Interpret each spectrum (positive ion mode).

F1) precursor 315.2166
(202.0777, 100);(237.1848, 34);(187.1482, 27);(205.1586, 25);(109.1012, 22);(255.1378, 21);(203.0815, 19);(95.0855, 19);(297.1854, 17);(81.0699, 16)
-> The ion is C17H31O5+. This scan alone may not settle the call. RT 9.5 min.

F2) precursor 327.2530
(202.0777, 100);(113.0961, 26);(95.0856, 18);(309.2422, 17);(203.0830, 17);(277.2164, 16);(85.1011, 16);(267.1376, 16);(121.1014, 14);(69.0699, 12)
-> C19H35O4+; most likely C19H34O4 as [M+H]+. No structure assigned. RT 9.5 min.

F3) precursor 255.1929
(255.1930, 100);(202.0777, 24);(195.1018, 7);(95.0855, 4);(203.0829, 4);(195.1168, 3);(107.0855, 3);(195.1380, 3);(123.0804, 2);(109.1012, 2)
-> Formula: undetermined. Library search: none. RT 9.5 min.

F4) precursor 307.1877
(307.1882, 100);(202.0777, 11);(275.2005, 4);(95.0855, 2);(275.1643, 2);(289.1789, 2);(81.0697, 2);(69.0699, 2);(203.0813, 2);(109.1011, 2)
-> Ion formula probably C16H28NaO4+. Estimated probability 0.75. RT 9.5 min.
Assigned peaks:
  69.0699: C5H9+
  81.0697: C6H9+
  95.0855: C7H11+
  109.1011: C8H13+
  307.1882: precursor

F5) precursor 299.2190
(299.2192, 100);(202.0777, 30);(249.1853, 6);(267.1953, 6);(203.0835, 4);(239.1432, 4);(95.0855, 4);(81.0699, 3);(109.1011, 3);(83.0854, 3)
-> By mass alone: 95.0855 C7H11+, 83.0854 C6H11+, 81.0699 C6H9+. Formula: undetermined. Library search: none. RT 9.5 min.

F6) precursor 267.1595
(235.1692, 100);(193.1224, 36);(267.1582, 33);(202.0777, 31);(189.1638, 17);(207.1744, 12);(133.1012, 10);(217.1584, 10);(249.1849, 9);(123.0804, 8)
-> C15H23O4+; most likely C15H22O4 as [M+H]+. No structure assigned. RT 9.5 min.

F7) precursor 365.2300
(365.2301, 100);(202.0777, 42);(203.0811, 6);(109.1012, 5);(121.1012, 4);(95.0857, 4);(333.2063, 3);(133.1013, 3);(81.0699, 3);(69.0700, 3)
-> Ion formula probably C19H34NaO5+. RT 9.5 min.

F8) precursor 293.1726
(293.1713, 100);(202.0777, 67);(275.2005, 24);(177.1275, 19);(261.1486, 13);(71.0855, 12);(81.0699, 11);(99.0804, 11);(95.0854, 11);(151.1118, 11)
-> The ion is C15H26NaO4+. Another ion of the same compound would help confirm this. Estimated probability 0.98. RT 9.6 min.
Assigned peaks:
  71.0855: C5H11+
  81.0699: C6H9+
  95.0854: C7H11+
  99.0804: C6H11O+
  151.1118: C10H15O+
  177.1275: C12H17O+
  293.1713: precursor

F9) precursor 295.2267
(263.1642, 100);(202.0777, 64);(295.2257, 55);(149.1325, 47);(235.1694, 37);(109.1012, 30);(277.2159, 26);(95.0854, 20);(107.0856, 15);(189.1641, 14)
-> The ion is C18H31O3+. Estimated probability 1.00. RT 9.6 min.
Assigned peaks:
  95.0854: C7H11+
  107.0856: C8H11+
  109.1012: C8H13+
  149.1325: C11H17+
  189.1641: C14H21+
  235.1694: C15H23O2+ (C3H8O lost)
  277.2159: C18H29O2+ (H2O lost)
  295.2257: precursor

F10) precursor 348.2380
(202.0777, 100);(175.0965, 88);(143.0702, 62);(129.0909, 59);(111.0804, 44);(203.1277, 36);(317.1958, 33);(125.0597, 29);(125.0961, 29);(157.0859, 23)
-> C17H34NO6+; most likely C17H30O6 as [M+NH4]+. No structure assigned. Estimated probability 0.71. RT 9.6 min.
Assigned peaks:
  111.0804: C7H11O+
  125.0597: C7H9O2+
  125.0961: C8H13O+
  129.0909: C7H13O2+
  143.0702: C7H11O3+
  157.0859: C8H13O3+
  175.0965: C8H15O4+
  203.1277: C10H19O4+
  317.1958: C16H29O6+ (CH5N lost)

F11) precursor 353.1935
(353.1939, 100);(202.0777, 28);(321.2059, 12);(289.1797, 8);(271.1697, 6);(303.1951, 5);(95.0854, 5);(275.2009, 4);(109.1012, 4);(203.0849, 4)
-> Ion formula probably C17H30NaO6+. Another ion of the same compound would help confirm this. RT 9.6 min.

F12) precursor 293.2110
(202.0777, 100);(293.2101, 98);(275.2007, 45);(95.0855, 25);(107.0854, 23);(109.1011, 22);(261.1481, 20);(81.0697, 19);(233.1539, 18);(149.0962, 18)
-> The ion is C18H29O3+. Estimated probability 1.00. RT 9.6 min.
Assigned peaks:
  81.0697: C6H9+
  95.0855: C7H11+
  107.0854: C8H11+
  109.1011: C8H13+
  149.0962: C10H13O+
  233.1539: C15H21O2+ (C3H8O lost)
  275.2007: C18H27O2+ (H2O lost)
  293.2101: precursor

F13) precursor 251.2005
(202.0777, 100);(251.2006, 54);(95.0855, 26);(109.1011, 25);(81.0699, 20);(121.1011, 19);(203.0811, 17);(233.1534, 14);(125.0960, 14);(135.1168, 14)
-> C16H27O2+; most likely C16H26O2 as [M+H]+. No structure assigned. Estimated probability 0.89. RT 9.7 min.
Assigned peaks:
  81.0699: C6H9+
  95.0855: C7H11+
  109.1011: C8H13+
  121.1011: C9H13+
  125.0960: C8H13O+
  135.1168: C10H15+
  251.2006: precursor
Chance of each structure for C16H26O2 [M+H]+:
  0.05 Sclareolide, CC1(C)CCCC2(C)C1CCC1(C)OC(=O)CC12
  0.95 something else

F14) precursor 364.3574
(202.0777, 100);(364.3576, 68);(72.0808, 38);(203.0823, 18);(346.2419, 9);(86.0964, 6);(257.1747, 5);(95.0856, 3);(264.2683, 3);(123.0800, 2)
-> C24H46NO+; most likely C24H45NO as [M+H]+. No structure assigned. RT 9.7 min.

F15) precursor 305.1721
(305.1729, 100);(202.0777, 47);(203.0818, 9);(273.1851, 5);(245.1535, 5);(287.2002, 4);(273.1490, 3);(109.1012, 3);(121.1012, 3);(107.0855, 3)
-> The ion is C16H26NaO4+. Another ion of the same compound would help confirm this. RT 9.7 min.

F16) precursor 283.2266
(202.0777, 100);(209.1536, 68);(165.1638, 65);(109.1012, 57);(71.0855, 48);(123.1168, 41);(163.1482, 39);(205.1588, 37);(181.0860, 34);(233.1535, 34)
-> Ion formula probably C17H31O3+. Estimated probability 0.88. RT 9.7 min.
Assigned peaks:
  71.0855: C5H11+
  109.1012: C8H13+
  123.1168: C9H15+
  163.1482: C12H19+
  165.1638: C12H21+
  205.1588: C14H21O+ (C3H10O2 lost)
  209.1536: C13H21O2+ (C4H10O lost)

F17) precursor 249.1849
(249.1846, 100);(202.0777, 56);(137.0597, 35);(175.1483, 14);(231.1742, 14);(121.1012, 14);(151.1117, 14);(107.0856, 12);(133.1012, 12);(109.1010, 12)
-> The ion is C16H25O2+. Estimated probability 1.00. RT 9.7 min.
Assigned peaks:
  107.0856: C8H11+
  109.1010: C8H13+
  121.1012: C9H13+
  133.1012: C10H13+
  137.0597: C8H9O2+
  151.1117: C10H15O+ (C6H10O lost)
  175.1483: C13H19+ (C3H6O2 lost)
  231.1742: C16H23O+ (H2O lost)
  249.1846: precursor

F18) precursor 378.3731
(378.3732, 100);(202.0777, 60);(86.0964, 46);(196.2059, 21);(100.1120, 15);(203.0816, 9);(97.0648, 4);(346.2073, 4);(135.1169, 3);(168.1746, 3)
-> The ion is C25H48NO+. Estimated probability 0.93. RT 9.7 min.
Assigned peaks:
  86.0964: C5H12N+
  97.0648: C6H9O+
  100.1120: C6H14N+
  135.1169: C10H15+
  168.1746: C11H22N+
  196.2059: C13H26N+
  378.3732: precursor

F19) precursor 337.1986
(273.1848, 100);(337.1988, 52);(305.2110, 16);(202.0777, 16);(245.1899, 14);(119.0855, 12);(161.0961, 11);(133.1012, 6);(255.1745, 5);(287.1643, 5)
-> Ion formula probably C17H30NaO5+. Another ion of the same compound would help confirm this. RT 9.7 min.

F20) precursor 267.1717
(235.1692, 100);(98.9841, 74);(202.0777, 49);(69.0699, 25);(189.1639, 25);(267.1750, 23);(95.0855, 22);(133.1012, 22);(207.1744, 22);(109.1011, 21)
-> The ion is C12H28O4P+. This scan alone may not settle the call. Estimated probability 0.95. RT 9.7 min.
Assigned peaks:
  69.0699: C5H9+
  95.0855: C7H11+
  98.9841: H4O4P+
  109.1011: C8H13+
  133.1012: C10H13+
  267.1750: precursor

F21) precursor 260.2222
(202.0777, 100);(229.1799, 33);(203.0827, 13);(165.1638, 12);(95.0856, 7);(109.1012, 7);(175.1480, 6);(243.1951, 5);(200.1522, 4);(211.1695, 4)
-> C14H30NO3+; most likely C14H26O3 as [M+NH4]+. No structure assigned. Some main peaks are unassigned, so the spectrum may be mixed. RT 9.7 min.

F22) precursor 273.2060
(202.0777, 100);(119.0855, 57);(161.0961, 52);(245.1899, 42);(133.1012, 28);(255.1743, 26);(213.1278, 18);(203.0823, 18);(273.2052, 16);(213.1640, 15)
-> C15H29O4+; most likely C15H28O4 as [M+H]+. No structure assigned. RT 9.7 min.

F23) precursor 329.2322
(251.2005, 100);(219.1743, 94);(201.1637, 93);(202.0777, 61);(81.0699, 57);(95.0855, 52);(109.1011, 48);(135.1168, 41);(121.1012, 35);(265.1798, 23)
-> C18H33O5+; most likely C18H32O5 as [M+H]+. No structure assigned. Estimated probability 0.90. RT 9.7 min.
Assigned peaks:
  81.0699: C6H9+
  95.0855: C7H11+
  109.1011: C8H13+
  121.1012: C9H13+
  135.1168: C10H15+
  201.1637: C15H21+
  219.1743: C15H23O+
  251.2005: C16H27O2+ (C2H6O3 lost)
  265.1798: C16H25O3+ (C2H8O2 lost)

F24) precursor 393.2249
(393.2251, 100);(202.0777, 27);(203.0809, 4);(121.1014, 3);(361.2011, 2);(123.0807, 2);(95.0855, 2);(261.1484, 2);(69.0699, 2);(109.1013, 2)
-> Ion formula probably C20H34NaO6+. Another ion of the same compound would help confirm this. RT 9.7 min.

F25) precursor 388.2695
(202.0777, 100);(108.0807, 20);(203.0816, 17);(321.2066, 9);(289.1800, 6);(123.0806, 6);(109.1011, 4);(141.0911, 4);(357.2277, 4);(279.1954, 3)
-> By mass alone: 123.0806 C8H11O+, 108.0807 C7H10N+. Formula: undetermined. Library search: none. RT 9.8 min.

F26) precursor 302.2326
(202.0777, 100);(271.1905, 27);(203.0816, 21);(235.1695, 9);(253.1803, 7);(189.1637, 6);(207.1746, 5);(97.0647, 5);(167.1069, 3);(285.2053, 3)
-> C16H32NO4+; most likely C16H28O4 as [M+NH4]+. No structure assigned. Some main peaks are unassigned, so the spectrum may be mixed. RT 9.8 min.

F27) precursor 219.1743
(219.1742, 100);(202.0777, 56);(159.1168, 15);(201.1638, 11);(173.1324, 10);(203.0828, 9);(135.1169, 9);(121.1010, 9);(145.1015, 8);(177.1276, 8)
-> The ion is C15H23O+. Estimated probability 1.00. RT 9.8 min.
Assigned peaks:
  121.1010: C9H13+ (C6H10O lost)
  135.1169: C10H15+ (C5H8O lost)
  145.1015: C11H13+ (C4H10O lost)
  159.1168: C12H15+ (C3H8O lost)
  173.1324: C13H17+ (C2H6O lost)
  177.1276: C12H17O+ (C3H6 lost)
  201.1638: C15H21+ (H2O lost)
  219.1742: precursor

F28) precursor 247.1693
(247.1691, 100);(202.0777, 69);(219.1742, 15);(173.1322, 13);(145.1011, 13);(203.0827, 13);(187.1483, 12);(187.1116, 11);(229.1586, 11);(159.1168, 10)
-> The ion is C16H23O2+. Estimated probability 1.00. RT 9.8 min.
Assigned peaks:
  145.1011: C11H13+
  159.1168: C12H15+ (C4H8O2 lost)
  173.1322: C13H17+ (C3H6O2 lost)
  187.1116: C13H15O+ (C3H8O lost)
  187.1483: C14H19+ (C2H4O2 lost)
  219.1742: C15H23O+ (CO lost)
  229.1586: C16H21O+ (H2O lost)
  247.1691: precursor

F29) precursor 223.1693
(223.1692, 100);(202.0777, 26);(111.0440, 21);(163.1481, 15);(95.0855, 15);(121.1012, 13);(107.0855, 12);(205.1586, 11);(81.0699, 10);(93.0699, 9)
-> The ion is C14H23O2+. Estimated probability 1.00. RT 9.8 min.
Assigned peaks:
  81.0699: C6H9+
  93.0699: C7H9+
  95.0855: C7H11+
  107.0855: C8H11+
  111.0440: C6H7O2+
  121.1012: C9H13+
  163.1481: C12H19+ (C2H4O2 lost)
  205.1586: C14H21O+ (H2O lost)
  223.1692: precursor

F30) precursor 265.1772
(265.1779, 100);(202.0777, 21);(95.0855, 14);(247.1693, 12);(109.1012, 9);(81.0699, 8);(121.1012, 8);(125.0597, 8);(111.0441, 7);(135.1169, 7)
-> C14H26NaO3+; most likely C14H26O3 as [M+Na]+. No structure assigned. Another ion of the same compound would help confirm this. Estimated probability 0.87. RT 9.8 min.
Assigned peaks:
  81.0699: C6H9+
  95.0855: C7H11+
  109.1012: C8H13+
  111.0441: C6H7O2+
  121.1012: C9H13+
  125.0597: C7H9O2+
  135.1169: C10H15+
  265.1779: precursor

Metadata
Listed for the study as a whole: Synechococcus, environmental samples
Mass spectrometer: Orbitrap Exploris 480
Sample metadata: material: DOM extract with medium algal extract (15 ug); method: Pos mode, MS2, Orbitrap Exploris 480, C18
Dataset: DOM Interlab Ring Trial LCMS - Lab 26
